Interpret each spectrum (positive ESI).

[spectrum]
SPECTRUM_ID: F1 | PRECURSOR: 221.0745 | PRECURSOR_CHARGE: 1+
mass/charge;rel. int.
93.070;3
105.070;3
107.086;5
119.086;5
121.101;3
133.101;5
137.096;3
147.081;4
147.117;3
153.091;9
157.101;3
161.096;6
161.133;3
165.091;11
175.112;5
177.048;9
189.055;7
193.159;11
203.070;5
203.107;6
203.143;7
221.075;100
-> Ion formula probably C11H13N2OS+. The call may need more than this one scan. Eluted at 416 s.

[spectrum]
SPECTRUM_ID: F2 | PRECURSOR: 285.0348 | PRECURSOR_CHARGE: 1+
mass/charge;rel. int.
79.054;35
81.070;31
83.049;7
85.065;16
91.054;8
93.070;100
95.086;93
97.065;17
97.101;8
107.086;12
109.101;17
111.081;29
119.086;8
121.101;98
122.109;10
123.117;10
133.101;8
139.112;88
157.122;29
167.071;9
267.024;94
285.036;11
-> Precursor loses H2O to 267.024. Ranked ion formulas (unconfirmed): C13H14ClO3S+ (score 0.52, explains 83%); C10H14BrN4O+ (score 0.08, explains 80%). Assuming C13H14ClO3S+: fragment formulas: 267.024 C13H12ClO2S+, 167.071 C9H11O3+, 133.101 C10H13+, 121.101 C9H13+, 119.086 C9H11+, 111.081 C7H11O+, 107.086 C8H11+, 97.065 C6H9O+, 95.086 C7H11+, 93.070 C7H9+, 91.054 C7H7+, 85.065 C5H9O+, 83.049 C5H7O+, 81.070 C6H9+, 79.054 C6H7+. Eluted at 446 s.

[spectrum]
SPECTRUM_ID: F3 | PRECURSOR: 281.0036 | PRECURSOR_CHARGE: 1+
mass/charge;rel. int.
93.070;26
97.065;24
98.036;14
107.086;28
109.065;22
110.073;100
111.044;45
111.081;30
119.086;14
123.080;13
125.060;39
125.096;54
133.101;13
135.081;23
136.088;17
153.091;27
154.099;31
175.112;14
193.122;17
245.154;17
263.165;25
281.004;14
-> No annotation. Eluted at 452 s.

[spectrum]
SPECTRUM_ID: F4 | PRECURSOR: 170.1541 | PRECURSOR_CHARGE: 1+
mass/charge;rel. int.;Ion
81.070;11;C6H9+
83.086;8;C6H11+
86.060;7;C4H8NO+
93.070;11;C7H9+
95.086;10;C7H11+
96.089;6;
97.065;13;C6H9O+
100.076;9;C5H10NO+
107.086;15;C8H11+
110.060;6;
111.080;6;C7H11O+
111.117;9;C8H15+
114.063;7;
114.092;7;C6H12NO+
124.120;17;
128.071;12;
135.117;23;C10H15+
138.100;9;
152.070;7;
152.116;9;
153.128;23;C10H17O+
170.154;100;precursor
-> Likely formula C10H19NO ([M+H]+, ion C10H20NO+). Eluted at 452 s.

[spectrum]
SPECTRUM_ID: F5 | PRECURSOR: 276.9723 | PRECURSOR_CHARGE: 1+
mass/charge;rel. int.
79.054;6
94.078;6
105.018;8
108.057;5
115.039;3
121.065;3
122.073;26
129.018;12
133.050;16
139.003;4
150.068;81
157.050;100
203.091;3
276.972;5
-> Not annotated. Eluted at 465 s.

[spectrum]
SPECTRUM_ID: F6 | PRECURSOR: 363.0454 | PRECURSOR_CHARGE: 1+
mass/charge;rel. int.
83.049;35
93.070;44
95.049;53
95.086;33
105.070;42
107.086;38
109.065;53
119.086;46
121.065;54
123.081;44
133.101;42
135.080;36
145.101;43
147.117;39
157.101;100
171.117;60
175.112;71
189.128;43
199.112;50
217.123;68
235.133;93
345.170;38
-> Low-mass fragments fit 157.101 C12H13+, 147.117 C11H15+, 145.101 C11H13+, 135.080 C9H11O+, 133.101 C10H13+, 123.081 C8H11O+, 121.065 C8H9O+, 119.086 C9H11+, 109.065 C7H9O+, 107.086 C8H11+, 105.070 C8H9+, 95.086 C7H11+, 95.049 C6H7O+, 93.070 C7H9+, 83.049 C5H7O+. Eluted at 481 s.

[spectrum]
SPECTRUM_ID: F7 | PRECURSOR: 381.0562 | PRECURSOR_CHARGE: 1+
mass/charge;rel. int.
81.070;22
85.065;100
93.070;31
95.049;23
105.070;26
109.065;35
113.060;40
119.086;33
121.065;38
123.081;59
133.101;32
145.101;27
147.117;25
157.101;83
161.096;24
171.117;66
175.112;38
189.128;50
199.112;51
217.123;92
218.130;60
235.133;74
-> Low-mass fragments fit 171.117 C13H15+, 157.101 C12H13+, 147.117 C11H15+, 145.101 C11H13+, 133.101 C10H13+, 123.081 C8H11O+, 121.065 C8H9O+, 119.086 C9H11+, 113.060 C6H9O2+, 109.065 C7H9O+, 105.070 C8H9+, 95.049 C6H7O+, 93.070 C7H9+, 85.065 C5H9O+, 81.070 C6H9+. Ranked ion formulas (unconfirmed): C15H18BrN4O3+ (score 0.28, explains 94%). Eluted at 487 s.

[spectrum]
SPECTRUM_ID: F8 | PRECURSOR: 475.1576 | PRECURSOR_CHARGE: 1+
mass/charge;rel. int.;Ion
81.070;1;C6H9+
89.060;11;C4H9O2+
93.070;1;C7H9+
95.049;1;C6H7O+
95.086;1;C7H11+
99.044;1;C5H7O2+
103.075;15;C5H11O2+
107.086;1;C8H11+
109.102;1;C8H13+
119.086;1;C9H11+
121.101;1;C9H13+
123.081;1;C8H11O+
131.107;5;C7H15O2+
133.101;1;C10H13+
135.081;1;C9H11O+
145.102;1;C11H13+
145.122;6;C8H17O2+
157.101;1;C12H13+
161.096;1;C11H13O+
201.053;1;C10H10NaO3+
345.168;2;C18H26NaO5+
475.158;100;precursor
-> Ion formula probably C22H28NaO10+. Eluted at 519 s.

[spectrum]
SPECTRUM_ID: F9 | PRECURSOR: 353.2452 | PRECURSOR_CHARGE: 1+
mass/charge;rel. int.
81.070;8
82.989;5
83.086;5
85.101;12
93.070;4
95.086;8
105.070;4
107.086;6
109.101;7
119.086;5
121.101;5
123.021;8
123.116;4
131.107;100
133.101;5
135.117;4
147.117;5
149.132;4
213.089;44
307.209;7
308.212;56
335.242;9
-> Low-mass fragments fit 133.101 C10H13+, 131.107 C7H15O2+, 119.086 C9H11+, 109.101 C8H13+, 107.086 C8H11+, 95.086 C7H11+, 85.101 C6H13+, 83.086 C6H11+, 81.070 C6H9+. Eluted at 638 s.

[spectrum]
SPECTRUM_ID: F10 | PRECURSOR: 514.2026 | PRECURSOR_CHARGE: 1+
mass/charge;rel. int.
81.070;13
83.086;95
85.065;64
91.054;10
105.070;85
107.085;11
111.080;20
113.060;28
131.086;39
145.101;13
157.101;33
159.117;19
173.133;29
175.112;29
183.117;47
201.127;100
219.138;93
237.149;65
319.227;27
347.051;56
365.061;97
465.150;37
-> Low-mass fragments fit 173.133 C13H17+, 159.117 C12H15+, 157.101 C12H13+, 145.101 C11H13+, 131.086 C10H11+, 113.060 C6H9O2+, 111.080 C7H11O+, 107.085 C8H11+, 105.070 C8H9+, 91.054 C7H7+, 85.065 C5H9O+, 83.086 C6H11+, 81.070 C6H9+. Eluted at 669 s.

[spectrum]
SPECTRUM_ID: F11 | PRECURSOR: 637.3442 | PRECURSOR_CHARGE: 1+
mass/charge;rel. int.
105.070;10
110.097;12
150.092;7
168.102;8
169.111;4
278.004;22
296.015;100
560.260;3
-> Low-mass fragments fit 168.102 C9H14NO2+, 150.092 C9H12NO+, 110.097 C7H12N+, 105.070 C8H9+. Ranked ion formulas (unconfirmed): C31H49N4O10+ (score 0.11, explains 83%). Eluted at 702 s.

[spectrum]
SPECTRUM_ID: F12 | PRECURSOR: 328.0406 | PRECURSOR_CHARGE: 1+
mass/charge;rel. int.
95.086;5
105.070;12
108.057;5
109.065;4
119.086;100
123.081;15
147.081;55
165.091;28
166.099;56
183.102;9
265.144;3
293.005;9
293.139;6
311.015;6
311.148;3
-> Low-mass fragments fit 123.081 C8H11O+, 119.086 C9H11+, 105.070 C8H9+. Ranked ion formulas (unconfirmed): C14H15ClNO4S+ (score 0.40, explains 82%). Eluted at 821 s.

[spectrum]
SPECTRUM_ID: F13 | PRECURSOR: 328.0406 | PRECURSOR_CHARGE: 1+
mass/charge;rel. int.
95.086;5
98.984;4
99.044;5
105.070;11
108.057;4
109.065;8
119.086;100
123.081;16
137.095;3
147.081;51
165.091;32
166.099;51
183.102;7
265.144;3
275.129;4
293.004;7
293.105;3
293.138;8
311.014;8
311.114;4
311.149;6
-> Low-mass fragments fit 123.081 C8H11O+, 119.086 C9H11+, 109.065 C7H9O+, 105.070 C8H9+, 99.044 C5H7O2+. Ranked ion formulas (unconfirmed): C14H15ClNO4S+ (score 0.39, explains 81%). Eluted at 872 s.

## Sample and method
Source given for the study: environmental samples
Mass spectrometer: Q Exactive
Study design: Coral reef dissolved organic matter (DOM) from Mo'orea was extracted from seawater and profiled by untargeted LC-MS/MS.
Material: seawater DOM (PPL extract)
Setting: coral reef, Mo'orea
Method: Q Exactive LC-MS/MS, PPL extract
Data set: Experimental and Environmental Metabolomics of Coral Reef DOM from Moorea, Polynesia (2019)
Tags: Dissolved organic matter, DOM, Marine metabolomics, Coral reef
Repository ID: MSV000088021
